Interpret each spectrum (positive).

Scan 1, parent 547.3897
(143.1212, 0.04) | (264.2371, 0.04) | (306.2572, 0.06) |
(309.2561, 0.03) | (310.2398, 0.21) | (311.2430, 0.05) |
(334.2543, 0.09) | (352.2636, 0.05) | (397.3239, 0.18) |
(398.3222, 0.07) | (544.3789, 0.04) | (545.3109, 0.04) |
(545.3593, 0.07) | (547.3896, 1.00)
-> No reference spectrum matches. No formula scored well. Retention time: 5.3 min.

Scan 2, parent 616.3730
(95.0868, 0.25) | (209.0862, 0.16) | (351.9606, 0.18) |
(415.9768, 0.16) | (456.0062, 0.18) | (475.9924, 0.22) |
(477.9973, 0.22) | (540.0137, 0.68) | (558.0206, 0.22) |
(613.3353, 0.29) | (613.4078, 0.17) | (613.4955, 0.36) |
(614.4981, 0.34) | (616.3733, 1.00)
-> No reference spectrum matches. No formula scored well. Small ions: 95.0868 C7H11+. Retention time: 5.6 min.

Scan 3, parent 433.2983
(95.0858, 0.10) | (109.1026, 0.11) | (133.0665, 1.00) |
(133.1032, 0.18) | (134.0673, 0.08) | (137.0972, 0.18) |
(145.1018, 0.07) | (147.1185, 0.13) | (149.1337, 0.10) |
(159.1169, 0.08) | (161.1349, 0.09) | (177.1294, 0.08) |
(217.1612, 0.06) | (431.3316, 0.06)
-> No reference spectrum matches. No formula scored well. Small ions: 159.1169 C12H15+, 149.1337 C11H17+, 145.1018 C11H13+, 137.0972 C9H13O+, 109.1026 C8H13+, 95.0858 C7H11+. Retention time: 5.7 min.

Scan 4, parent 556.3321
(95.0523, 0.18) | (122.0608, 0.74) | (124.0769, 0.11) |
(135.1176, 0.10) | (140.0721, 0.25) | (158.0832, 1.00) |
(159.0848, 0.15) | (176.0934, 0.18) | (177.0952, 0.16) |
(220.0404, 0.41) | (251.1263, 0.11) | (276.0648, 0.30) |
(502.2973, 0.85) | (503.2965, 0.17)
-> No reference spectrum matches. No formula scored well. Small ions: 135.1176 C10H15+, 124.0769 C7H10NO+, 122.0608 C7H8NO+. Retention time: 6.2 min.

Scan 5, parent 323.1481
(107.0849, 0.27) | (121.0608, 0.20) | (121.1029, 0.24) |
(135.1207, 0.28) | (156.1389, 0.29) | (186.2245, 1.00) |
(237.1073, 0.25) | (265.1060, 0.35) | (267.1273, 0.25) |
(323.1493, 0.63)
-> Tentative composition C15H24NaO6+. This spectrum alone may not be enough to confirm it. Some main peaks are unassigned, so the spectrum may be mixed. Retention time: 7.5 min.

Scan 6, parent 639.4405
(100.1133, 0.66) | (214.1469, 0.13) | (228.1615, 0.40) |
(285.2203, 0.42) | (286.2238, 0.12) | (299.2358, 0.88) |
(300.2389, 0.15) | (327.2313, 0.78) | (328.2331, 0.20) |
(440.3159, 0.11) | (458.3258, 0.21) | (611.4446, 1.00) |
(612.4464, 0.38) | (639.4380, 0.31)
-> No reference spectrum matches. No formula scored well. Neutral losses: CO to 611.4446. Small ions: 100.1133 C6H14N+. Retention time: 7.6 min.

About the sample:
Organism or sample type: Ceratotherium simum simum
Acquired on: maXis
Preparation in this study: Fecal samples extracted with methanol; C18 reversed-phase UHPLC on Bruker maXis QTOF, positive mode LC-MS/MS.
Material: feces
Method: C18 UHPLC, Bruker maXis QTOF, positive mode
Extract: methanol
Dataset: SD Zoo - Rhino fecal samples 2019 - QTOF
